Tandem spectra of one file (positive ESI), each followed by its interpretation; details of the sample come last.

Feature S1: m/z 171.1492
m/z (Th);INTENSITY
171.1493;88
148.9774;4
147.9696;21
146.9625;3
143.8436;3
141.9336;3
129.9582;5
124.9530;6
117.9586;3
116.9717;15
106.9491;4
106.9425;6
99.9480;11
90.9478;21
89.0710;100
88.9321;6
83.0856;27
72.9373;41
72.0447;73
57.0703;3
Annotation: [M+H]+ of C9H18N2O; best candidate, uncertain: 3-Cyclohexyl-1,1-dimethylurea, CN(C)C(=O)NC1CCCCC1. RT = 591 s.
Possible structures for C9H18N2O [M+H]+ (probability): 3-Cyclohexyl-1,1-dimethylurea, CN(C)C(=O)NC1CCCCC1, p=0.58 | none of these, p=0.42
Annotated peaks: 72.0447 C3H6NO+ (C6H13N lost) | 83.0856 C6H11+ (C3H8N2O lost) | 89.0710 C3H9N2O+ (C6H10 lost) | 171.1493 C9H19N2O+ precursor

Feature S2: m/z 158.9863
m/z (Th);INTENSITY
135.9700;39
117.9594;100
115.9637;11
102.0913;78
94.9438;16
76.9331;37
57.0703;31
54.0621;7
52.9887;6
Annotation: Likely inorganic or metal-containing ion. RT = 583 s

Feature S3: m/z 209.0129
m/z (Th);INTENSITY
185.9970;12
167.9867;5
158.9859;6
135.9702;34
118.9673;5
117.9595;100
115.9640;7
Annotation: Likely inorganic or metal-containing ion. RT = 591 s

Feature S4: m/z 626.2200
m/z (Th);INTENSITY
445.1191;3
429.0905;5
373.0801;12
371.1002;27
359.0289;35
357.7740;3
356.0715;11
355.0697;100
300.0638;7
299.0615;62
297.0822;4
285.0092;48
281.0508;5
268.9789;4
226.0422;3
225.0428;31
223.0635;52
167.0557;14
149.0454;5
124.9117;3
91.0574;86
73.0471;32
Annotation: Likely siloxane background ion. RT = 587 s

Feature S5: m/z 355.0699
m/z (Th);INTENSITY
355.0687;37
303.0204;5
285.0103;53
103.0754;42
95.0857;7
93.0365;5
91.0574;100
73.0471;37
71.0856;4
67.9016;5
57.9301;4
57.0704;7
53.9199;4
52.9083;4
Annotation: Likely siloxane background ion. RT = 588 s

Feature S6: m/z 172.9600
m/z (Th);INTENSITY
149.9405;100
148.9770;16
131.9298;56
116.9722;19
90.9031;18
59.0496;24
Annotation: Likely inorganic or metal-containing ion. RT = 580 s

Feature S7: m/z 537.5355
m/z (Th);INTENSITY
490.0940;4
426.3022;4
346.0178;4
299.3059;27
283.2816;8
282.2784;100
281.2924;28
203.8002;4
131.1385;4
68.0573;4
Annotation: [M+H]+ of C34H68N2O2; a weak lead is N-[2-(hexadecanoylamino)ethyl]hexadecanamide, CCCCCCCCCCCCCCCC(=O)NCCNC(=O)CCCCCCCCCCCCCCC or something close to it. A better scan would help confirm this. RT = 578 s.
Possible structures for C34H68N2O2 [M+H]+ (probability): N-[2-(hexadecanoylamino)ethyl]hexadecanamide, CCCCCCCCCCCCCCCC(=O)NCCNC(=O)CCCCCCCCCCCCCCC, p=0.53 | none of these, p=0.47
Annotated peaks: 282.2784 C18H36NO+ | 299.3059 C18H39N2O+

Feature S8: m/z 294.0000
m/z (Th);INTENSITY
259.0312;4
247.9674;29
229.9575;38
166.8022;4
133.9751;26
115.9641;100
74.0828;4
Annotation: Likely inorganic or metal-containing ion. RT = 583 s

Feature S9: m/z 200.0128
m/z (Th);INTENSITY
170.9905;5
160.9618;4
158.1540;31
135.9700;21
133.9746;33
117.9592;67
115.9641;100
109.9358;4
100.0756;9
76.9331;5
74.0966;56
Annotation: Likely inorganic or metal-containing ion. RT = 589 s

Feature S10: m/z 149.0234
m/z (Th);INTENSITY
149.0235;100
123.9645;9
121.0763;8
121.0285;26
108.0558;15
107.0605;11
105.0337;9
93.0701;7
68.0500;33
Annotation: Ion formula probably C8H5O3+. RT = 580 s

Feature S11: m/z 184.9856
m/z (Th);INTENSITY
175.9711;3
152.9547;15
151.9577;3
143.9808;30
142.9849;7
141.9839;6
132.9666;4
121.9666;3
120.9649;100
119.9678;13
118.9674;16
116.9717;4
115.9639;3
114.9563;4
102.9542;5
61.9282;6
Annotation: Likely inorganic or metal-containing ion. RT = 589 s

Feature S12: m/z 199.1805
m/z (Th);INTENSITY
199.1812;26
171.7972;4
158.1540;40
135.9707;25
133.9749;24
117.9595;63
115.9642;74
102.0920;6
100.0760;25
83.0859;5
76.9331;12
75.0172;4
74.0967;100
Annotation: Ion formula probably C11H23N2O+. Much of the strong signal is not assigned to this ion. RT = 583 s

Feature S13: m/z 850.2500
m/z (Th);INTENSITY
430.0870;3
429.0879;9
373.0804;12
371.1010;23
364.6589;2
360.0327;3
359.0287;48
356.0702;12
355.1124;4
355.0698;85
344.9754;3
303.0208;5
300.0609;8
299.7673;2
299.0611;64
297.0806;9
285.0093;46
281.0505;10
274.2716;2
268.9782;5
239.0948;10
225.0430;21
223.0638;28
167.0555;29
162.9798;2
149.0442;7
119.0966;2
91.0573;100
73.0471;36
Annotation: Likely siloxane background ion. RT = 594 s

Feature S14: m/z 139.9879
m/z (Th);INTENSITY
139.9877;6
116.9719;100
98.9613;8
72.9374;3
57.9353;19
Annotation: Likely inorganic or metal-containing ion. RT = 589 s

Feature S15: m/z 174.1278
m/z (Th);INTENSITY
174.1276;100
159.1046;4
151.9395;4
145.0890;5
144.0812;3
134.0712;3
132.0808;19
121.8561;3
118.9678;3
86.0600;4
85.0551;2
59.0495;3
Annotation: [M+H]+ of C12H15N; best candidate, uncertain: 2,2,4-Trimethyl-1,2-dihydroquinoline, CC1=CC(C)(C)Nc2ccccc21. RT = 580 s.
Possible structures for C12H15N [M+H]+ (probability): 2,2,4-Trimethyl-1,2-dihydroquinoline, CC1=CC(C)(C)Nc2ccccc21, p=0.53 | none of these, p=0.47
Annotated peaks: 132.0808 C9H10N+ (C3H6 lost) | 144.0812 C10H10N+ (C2H6 lost) | 145.0890 C10H11N+• | 159.1046 C11H13N+• | 174.1276 C12H16N+ precursor

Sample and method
Acquired on: Q Exactive
Method: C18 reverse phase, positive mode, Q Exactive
Run type: blank
Project: ONR Primary - Stool
Accession: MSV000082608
